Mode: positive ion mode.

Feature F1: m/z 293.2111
  (67.0544,6) C5H7+
  (69.0700,5) C5H9+
  (79.0543,4) C6H7+
  (81.0699,9) C6H9+
  (83.0855,6) C6H11+
  (86.0600,13)
  (93.0699,6) C7H9+
  (95.0491,4) C6H7O+
  (95.0855,8) C7H11+
  (105.0699,5) C8H9+
  (107.0855,5) C8H11+
  (109.1012,6) C8H13+
  (119.0856,5) C9H11+
  (121.1012,6)
  (133.1012,6)
  (147.1167,5)
  (151.1118,10) C10H15O+
  (229.0861,5)
  (257.0808,21)
  (275.0914,6)
  (275.2006,15) C18H27O2+
  (293.2110,100) C18H29O3+ precursor
Call: Ion formula C18H29O3+; adduct and structure open. Retention 6.2 min.

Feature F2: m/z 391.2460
  (57.0702,9) C4H9+
  (69.0701,2)
  (71.0856,11) C5H11+
  (86.0601,3)
  (95.0857,3)
  (107.0492,7) C7H7O+
  (123.0553,7)
  (132.0657,5)
  (133.0649,2)
  (149.0234,75) C8H5O3+
  (150.0269,3)
  (167.0339,10) C8H7O4+
  (177.0884,5) C9H14NaO2+
  (207.0990,3) C10H16NaO3+
  (341.2090,3)
  (391.2461,100) C21H36NaO5+ precursor
Call: Best ion formula, uncertain: C21H36NaO5+. A better scan would help confirm this. Retention 6.2 min.

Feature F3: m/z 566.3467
  (95.0856,11) C7H11+
  (107.0492,100) C7H7O+
  (107.0855,15) C8H11+
  (109.0648,8) C7H9O+
  (109.1013,11) C8H13+
  (111.0805,16) C7H11O+
  (119.0855,10) C9H11+
  (121.1012,9)
  (123.0805,18) C8H11O+
  (125.0961,15) C8H13O+
  (133.0649,19) C9H9O+
  (133.1012,9)
  (147.1169,10)
  (149.0963,8) C10H13O+
  (167.1068,8) C10H15O2+
  (168.1019,42) C9H14NO2+
  (194.0813,8) C10H12NO3+
  (218.0813,9) C12H12NO3+
  (227.1796,10) C17H23+
  (297.2214,10) C21H29O+
  (548.3412,10)
  (566.3463,54) C34H48NO6+ precursor
Call: Best ion formula, uncertain: C34H48NO6+. Retention 6.1 min.

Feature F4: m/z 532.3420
  (107.0491,100) C7H7O+
  (107.0855,11) C8H11+
  (109.1012,12) C8H13+
  (119.0856,9) C9H11+
  (133.0648,18) C9H9O+
  (135.1169,9)
  (147.1168,10)
  (159.1167,10) C12H15+
  (161.1324,11) C12H17+
  (168.1019,41) C9H14NO2+
  (171.1168,14) C13H15+
  (173.1325,12) C13H17+
  (194.0813,11) C10H12NO3+
  (211.1480,10) C16H19+
  (218.0810,12) C12H12NO3+
  (225.1635,9) C17H21+
  (281.2262,43) C21H29+
  (305.2260,31) C23H29+
  (319.2415,12) C24H31+
  (323.2366,39) C23H31O+
  (365.2475,14) C25H33O2+
  (514.3327,30)
Call: Best ion formula, uncertain: C32H47NNaO4+. This ion alone may not settle the call. Retention 6.1 min.

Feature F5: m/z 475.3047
  (57.0702,27) C4H9+
  (69.0700,100) C5H9+
  (71.0856,32) C5H11+
  (81.0699,39) C6H9+
  (83.0856,48) C6H11+
  (93.0699,25) C7H9+
  (95.0856,51) C7H11+
  (107.0492,91) C7H7O+
  (107.0856,33) C8H11+
  (109.1013,37) C8H13+
  (119.0855,27) C9H11+
  (121.1012,26)
  (123.1169,20) C9H15+
  (133.1011,29)
  (145.1013,24) C11H13+
  (147.1168,27)
  (159.1170,21) C12H15+
  (173.1324,23) C13H17+
  (203.1067,34) C13H15O2+
  (439.2850,28) C28H39O4+
  (457.2952,29) C28H41O5+
  (475.3114,36)
Call: Ion formula C28H43O6+; adduct and structure open. A better scan would help confirm this. Retention 6.2 min.

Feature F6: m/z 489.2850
  (69.0700,39) C5H9+
  (81.0699,14) C6H9+
  (83.0855,18) C6H11+
  (95.0855,15) C7H11+
  (107.0492,100) C7H7O+
  (107.0856,16) C8H11+
  (109.1012,17) C8H13+
  (119.0856,18) C9H11+
  (121.1012,13)
  (133.0648,18) C9H9O+
  (133.1012,18)
  (135.1169,13)
  (145.1011,14) C11H13+
  (147.1169,12)
  (157.1012,11) C12H13+
  (159.1168,11) C12H15+
  (168.1020,44)
  (171.1167,13) C13H15+
  (173.1326,12) C13H17+
  (241.1951,17) C18H25+
  (279.2105,19) C21H27+
  (489.2840,23) C28H41O7+ precursor
Call: Best ion formula, uncertain: C28H41O7+. Retention 6.3 min.

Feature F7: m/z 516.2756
  (95.0855,13) C7H11+
  (107.0491,100) C7H7O+
  (107.0855,11) C8H11+
  (108.0525,22)
  (109.1012,13) C8H13+
  (119.0855,21) C9H11+
  (121.1012,10)
  (133.0648,14) C9H9O+
  (133.1012,9)
  (147.1168,12)
  (157.1011,12) C12H13+
  (168.1019,35) C9H14NO2+
  (169.1051,15)
  (171.1168,30) C13H15+
  (184.0733,9)
  (225.1638,18) C17H21+
  (227.1793,31) C17H23+
  (244.0968,10) C14H14NO3+
  (253.1586,26) C18H21O+
  (497.3455,11)
  (498.2637,23) C32H36NO4+
  (516.2747,54) C32H38NO5+ precursor
Call: Likely formula C32H37NO5 ([M+H]+, ion C32H38NO5+). Retention 6.1 min.

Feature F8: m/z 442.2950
  (69.0700,10) C5H9+
  (81.0700,9) C6H9+
  (95.0856,13) C7H11+
  (107.0492,100) C7H7O+
  (107.0855,15) C8H11+
  (109.1012,20) C8H13+
  (119.0855,10) C9H11+
  (121.1012,20)
  (123.1168,10) C9H15+
  (133.0648,13) C9H9O+
  (133.1012,8)
  (135.1169,12)
  (145.1013,8) C11H13+
  (159.1168,17) C12H15+
  (161.1325,11) C12H17+
  (168.1019,53) C9H14NO2+
  (173.1325,8) C13H17+
  (175.1482,9) C13H19+
  (177.1639,20) C13H21+
  (215.1795,31) C16H23+
  (316.1909,9) C19H26NO3+
  (424.2893,21)
Call: Likely formula C27H39NO4 ([M+H]+, ion C27H40NO4+). Retention 6.1 min.

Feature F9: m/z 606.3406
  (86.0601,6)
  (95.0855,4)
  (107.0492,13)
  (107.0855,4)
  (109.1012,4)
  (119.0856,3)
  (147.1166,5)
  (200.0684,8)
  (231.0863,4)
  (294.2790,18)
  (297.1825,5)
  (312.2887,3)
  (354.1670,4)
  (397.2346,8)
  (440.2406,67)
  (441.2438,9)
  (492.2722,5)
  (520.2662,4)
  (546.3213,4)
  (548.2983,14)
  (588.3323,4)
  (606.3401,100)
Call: Tentative formulas, best first: C29H53NO10P+, score 0.86; C34H49NNaO7+, score 0.13. If right, neutral C29H52NO10P, [M+H]+. Under C29H53NO10P+: fragment formulas: 548.2983 C26H47NO9P+, 520.2662 C24H43NO9P+, 492.2722 C23H43NO8P+, 440.2406 C19H39NO8P+, 397.2346 C18H38O7P+, 354.1670 C14H29NO7P+, 312.2887 C19H38NO2+, 297.1825 C13H30O5P+, 294.2790 C19H36NO+, 231.0863 C10H15O6+, 200.0684 C5H15NO5P+, 119.0856 C9H11+, 109.1012 C8H13+, 107.0855 C8H11+, 107.0492 C7H7O+, 95.0855 C7H11+, 86.0601 C4H8NO+. Retention 6.2 min.

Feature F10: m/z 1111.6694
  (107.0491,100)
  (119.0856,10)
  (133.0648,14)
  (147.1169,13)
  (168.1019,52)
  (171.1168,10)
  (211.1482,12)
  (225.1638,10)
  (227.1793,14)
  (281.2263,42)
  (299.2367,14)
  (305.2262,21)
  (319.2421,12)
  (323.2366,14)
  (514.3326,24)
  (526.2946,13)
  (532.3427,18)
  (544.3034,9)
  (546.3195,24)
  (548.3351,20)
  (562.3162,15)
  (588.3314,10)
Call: Fragments with one fitting formula: 171.1168 C13H15+, 119.0856 C9H11+, 107.0491 C7H7O+. Retention 6.2 min.

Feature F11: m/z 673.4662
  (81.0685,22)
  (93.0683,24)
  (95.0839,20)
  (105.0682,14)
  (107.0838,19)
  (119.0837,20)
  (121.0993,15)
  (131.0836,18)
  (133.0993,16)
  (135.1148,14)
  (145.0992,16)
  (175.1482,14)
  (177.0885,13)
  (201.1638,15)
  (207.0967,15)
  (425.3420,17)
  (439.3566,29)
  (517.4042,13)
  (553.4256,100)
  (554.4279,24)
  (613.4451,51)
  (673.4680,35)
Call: Losses from the precursor: C2H4O2 to 613.4451. Retention 6.1 min.

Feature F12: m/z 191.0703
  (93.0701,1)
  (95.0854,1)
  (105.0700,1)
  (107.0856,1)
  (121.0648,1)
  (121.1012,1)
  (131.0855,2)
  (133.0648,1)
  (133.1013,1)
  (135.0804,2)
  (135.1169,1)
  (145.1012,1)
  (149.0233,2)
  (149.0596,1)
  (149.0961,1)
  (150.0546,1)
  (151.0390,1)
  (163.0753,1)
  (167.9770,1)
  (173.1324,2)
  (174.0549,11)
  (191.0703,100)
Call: Best ion formula, uncertain: C11H11O3+. May be an in-source fragment. Retention 6.2 min.

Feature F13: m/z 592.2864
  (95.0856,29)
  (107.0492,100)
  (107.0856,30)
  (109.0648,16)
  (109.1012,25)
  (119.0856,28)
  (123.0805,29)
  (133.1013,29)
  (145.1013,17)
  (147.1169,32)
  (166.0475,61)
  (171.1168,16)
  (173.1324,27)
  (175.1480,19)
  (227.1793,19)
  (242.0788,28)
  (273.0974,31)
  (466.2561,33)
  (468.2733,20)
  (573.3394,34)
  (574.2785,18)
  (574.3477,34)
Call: Fragments with one fitting formula: 173.1324 C13H17+, 171.1168 C13H15+, 145.1013 C11H13+, 123.0805 C8H11O+, 119.0856 C9H11+, 109.1012 C8H13+, 109.0648 C7H9O+, 107.0856 C8H11+, 107.0492 C7H7O+, 95.0856 C7H11+. Retention 6.2 min.

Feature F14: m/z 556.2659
  (81.0699,3) C6H9+
  (85.0648,4) C5H9O+
  (93.0699,2) C7H9+
  (95.0855,2) C7H11+
  (105.0699,1) C8H9+
  (107.0491,29) C7H7O+
  (107.0855,3) C8H11+
  (109.0648,2) C7H9O+
  (109.1012,2) C8H13+
  (119.0856,2) C9H11+
  (121.1012,2)
  (127.0753,2) C7H11O2+
  (133.0649,5) C9H9O+
  (133.1012,2)
  (147.1168,3)
  (150.0913,2) C9H12NO+
  (161.1325,2) C12H17+
  (168.1019,11) C9H14NO2+
  (194.0814,2) C10H12NO3+
  (520.3416,2)
  (538.3510,2)
  (556.2664,100) C32H39NNaO6+ precursor
Call: Best ion formula, uncertain: C32H39NNaO6+. This ion alone may not settle the call. Retention 6.1 min.

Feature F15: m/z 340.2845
  (62.0603,100) C2H8NO+
  (67.0544,7) C5H7+
  (69.0700,5) C5H9+
  (71.0856,14) C5H11+
  (81.0699,12) C6H9+
  (83.0856,4) C6H11+
  (93.0699,4)
  (95.0855,12) C7H11+
  (99.0805,13) C6H11O+
  (107.0856,4) C8H11+
  (109.1012,5) C8H13+
  (121.1011,4)
  (123.1167,3)
  (147.1169,8)
  (163.1484,3)
  (224.2008,6) C14H26NO+
  (242.2115,9) C14H28NO2+
  (243.2108,3)
  (279.2319,5) C18H31O2+
  (322.2739,81) C20H36NO2+
  (323.2766,9)
  (340.2845,31) C20H38NO3+ precursor
Call: Likely formula C20H37NO3 ([M+H]+, ion C20H38NO3+). Class: Organonitrogen compounds. Retention 6.1 min.

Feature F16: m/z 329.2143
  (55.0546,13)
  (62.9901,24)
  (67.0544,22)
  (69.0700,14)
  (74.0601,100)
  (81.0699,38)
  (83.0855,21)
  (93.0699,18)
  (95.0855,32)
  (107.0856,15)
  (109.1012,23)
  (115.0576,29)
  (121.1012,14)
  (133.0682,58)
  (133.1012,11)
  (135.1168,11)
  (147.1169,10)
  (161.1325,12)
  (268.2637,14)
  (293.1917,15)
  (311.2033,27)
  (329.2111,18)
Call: Losses from the precursor: H2O to 311.2033. Fragments with one fitting formula: 109.1012 C8H13+, 107.0856 C8H11+, 95.0855 C7H11+, 93.0699 C7H9+, 83.0855 C6H11+, 81.0699 C6H9+, 74.0601 C3H8NO+, 69.0700 C5H9+, 67.0544 C5H7+, 55.0546 C4H7+. Retention 6.1 min.

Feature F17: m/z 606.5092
  (56.0498,4)
  (67.0544,4)
  (69.0700,6) C5H9+
  (81.0699,8) C6H9+
  (83.0855,5) C6H11+
  (86.0601,39)
  (95.0856,9) C7H11+
  (97.1012,4)
  (105.0700,4)
  (107.0492,4) C7H7O+
  (109.1012,7) C8H13+
  (119.0856,4) C9H11+
  (121.1012,4)
  (133.1013,6)
  (147.1169,5)
  (259.2421,4) C19H31+
  (264.2686,6) C18H34N+
  (276.2684,6) C19H34N+
  (294.2791,100) C19H36NO+
  (295.2824,9)
  (312.2896,20) C19H38NO2+
  (440.2409,6)
Call: Best ion formula, uncertain: C37H68NO5+. This spectrum alone may not be enough to confirm it. Retention 6.1 min.

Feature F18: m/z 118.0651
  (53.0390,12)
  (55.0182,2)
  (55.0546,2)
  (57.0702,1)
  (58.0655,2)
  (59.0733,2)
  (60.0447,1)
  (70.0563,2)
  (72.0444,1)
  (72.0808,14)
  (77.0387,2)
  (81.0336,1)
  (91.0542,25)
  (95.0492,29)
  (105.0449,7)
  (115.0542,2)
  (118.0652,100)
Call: Best ion formula, uncertain: C8H8N+. Retention 6.1 min.

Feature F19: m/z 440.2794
  (67.0544,18) C5H7+
  (81.0699,26) C6H9+
  (95.0855,27) C7H11+
  (107.0491,61) C7H7O+
  (109.1012,14) C8H13+
  (119.0855,15) C9H11+
  (121.1011,9)
  (123.1168,10) C9H15+
  (133.0648,8) C9H9O+
  (133.1012,16)
  (147.1168,10)
  (152.0705,8) C8H10NO2+
  (159.1168,9) C12H15+
  (161.1073,100)
  (162.1108,13)
  (168.1018,23) C9H14NO2+
  (173.1324,20) C13H17+
  (175.1481,49) C13H19+
  (213.1638,42) C16H21+
  (255.1743,9) C18H23O+
  (279.2319,16) C18H31O2+
  (422.2688,26) C27H36NO3+
Call: Ion formula C27H38NO4+; adduct and structure open. Retention 6.3 min.

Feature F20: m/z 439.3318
  (67.0544,16) C5H7+
  (81.0699,23) C6H9+
  (95.0855,22) C7H11+
  (107.0491,3)
  (109.1012,10) C8H13+
  (123.1168,8) C9H15+
  (137.1325,7) C10H17+
  (161.1073,100) C10H13N2+
  (162.1108,6)
  (173.1325,4) C13H17+
  (279.2318,18) C18H31O2+
Call: Best ion formula, uncertain: C28H43N2O2+. Retention 6.2 min.

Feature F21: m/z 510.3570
  (81.0699,7) C6H9+
  (95.0856,9) C7H11+
  (107.0492,100) C7H7O+
  (107.0855,9) C8H11+
  (108.0522,6)
  (109.1012,16) C8H13+
  (119.0856,8) C9H11+
  (121.1012,10)
  (133.0649,16) C9H9O+
  (133.1012,9)
  (135.1169,11)
  (145.1013,6) C11H13+
  (147.1169,8)
  (150.0912,8) C9H12NO+
  (159.1169,7) C12H15+
  (161.1324,8) C12H17+
  (168.1019,54) C9H14NO2+
  (173.1326,7) C13H17+
  (175.1482,8) C13H19+
  (194.0814,8) C10H12NO3+
  (283.2416,10) C21H31+
  (492.3507,11)
Call: Best ion formula, uncertain: C32H48NO4+. Retention 6.1 min.

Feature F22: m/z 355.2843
  (55.0546,22) C4H7+
  (67.0544,58) C5H7+
  (69.0700,46) C5H9+
  (81.0699,98) C6H9+
  (83.0855,44) C6H11+
  (93.0699,32) C7H9+
  (95.0856,100) C7H11+
  (97.1012,34) C7H13+
  (107.0856,33) C8H11+
  (109.1012,67) C8H13+
  (121.1012,41)
  (123.1169,35) C9H15+
  (133.1013,28)
  (135.1169,31)
  (147.1169,25)
  (149.1325,25) C11H17+
  (161.1325,27) C12H17+
  (163.1480,21) C12H19+
  (245.2265,62) C18H29+
  (263.2370,71) C18H31O+
  (337.2733,47) C21H37O3+
  (355.2838,37) C21H39O4+ precursor
Call: Likely formula C21H38O4 ([M+H]+, ion C21H39O4+). Retention 6.2 min.

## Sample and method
Source: Alternaria
Mass spectrometer: Q Exactive
Extract: ethyl acetate
Material: fungal culture extract
Method: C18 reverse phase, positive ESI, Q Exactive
Time: 3 weeks
Title: Chemical and Genetic Fungal Diversity
Keywords: LCMS, ALTERNARIA
